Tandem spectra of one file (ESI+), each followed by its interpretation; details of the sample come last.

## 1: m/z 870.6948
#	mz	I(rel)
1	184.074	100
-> Ion C50H97NO8P+, likely [M+H]+ of C50H96NO8P; structure open. Class: Glycerophospholipids. Estimated probability 0.96.
Peak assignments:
  184.074 C5H15NO4P+

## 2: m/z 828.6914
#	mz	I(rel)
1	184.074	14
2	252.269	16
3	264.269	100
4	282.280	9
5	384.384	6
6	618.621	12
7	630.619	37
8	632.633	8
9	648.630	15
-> Ion formula probably C48H94NO9+. Estimated probability 0.68.
Peak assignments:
  184.074 C9H12O4+•
  252.269 C17H34N+
  264.269 C18H34N+
  282.280 C18H36NO+
  384.384 C24H50NO2+
  618.621 C41H80NO2+
  630.619 C42H80NO2+
  632.633 C42H82NO2+
  648.630 C42H82NO3+

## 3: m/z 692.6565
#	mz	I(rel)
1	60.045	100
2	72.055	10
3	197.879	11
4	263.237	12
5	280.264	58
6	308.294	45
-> Ion formula probably C44H86NO4+. Estimated probability 0.85.
Peak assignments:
  60.045 C2H6NO+
  263.237 C18H31O+
  280.264 C18H34NO+
  308.294 C20H38NO+

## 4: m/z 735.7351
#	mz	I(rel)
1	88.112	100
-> Small ions: 88.112 C5H14N+. Tentative formulas, best first: C47H95N2O3+ (54% of fragment height). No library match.

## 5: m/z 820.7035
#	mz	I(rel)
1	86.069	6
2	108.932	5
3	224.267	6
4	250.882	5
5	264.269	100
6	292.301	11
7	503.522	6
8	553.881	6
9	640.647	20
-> Tentatively the lipid HexCer 44:2;O2 (C50H95NO8, [M+H-H2O]+). This ion alone may not settle the call. Estimated probability 0.54.
Peak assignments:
  264.269 C18H34N+
  292.301 C20H38N+

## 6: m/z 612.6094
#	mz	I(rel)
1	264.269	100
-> Ion formula probably C42H78NO+. Estimated probability 0.71.
Peak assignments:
  264.269 C18H34N+

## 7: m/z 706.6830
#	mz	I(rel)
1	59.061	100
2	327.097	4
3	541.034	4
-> Small ions: 59.061 C2H7N2+. Tentative formulas, best first: C44H88N3O3+ (50% of fragment height). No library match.

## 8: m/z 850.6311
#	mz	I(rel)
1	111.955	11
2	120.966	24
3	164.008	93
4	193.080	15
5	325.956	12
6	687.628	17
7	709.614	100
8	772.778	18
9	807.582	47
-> Ion C47H90NNaO8P+, likely [M+Na]+ of C47H90NO8P; structure open. Class: Glycerophospholipids. Estimated probability 0.87.
Peak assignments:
  164.008 C2H8NNaO4P+

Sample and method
Organism: Homo sapiens
Acquired on: Thermo Q Exactive Orbitrap
Sample metadata: extract: butanol-methanol 1:1; genotype: THEM6 knockout 1 (CRISPR); strain: 22Rv1; material: prostate cancer cells; condition: 22rv1_T6_KO1; chromatography: Reversed phase; Acquity CSH C18 (100 x 2.1mm, 1.7um)
Study: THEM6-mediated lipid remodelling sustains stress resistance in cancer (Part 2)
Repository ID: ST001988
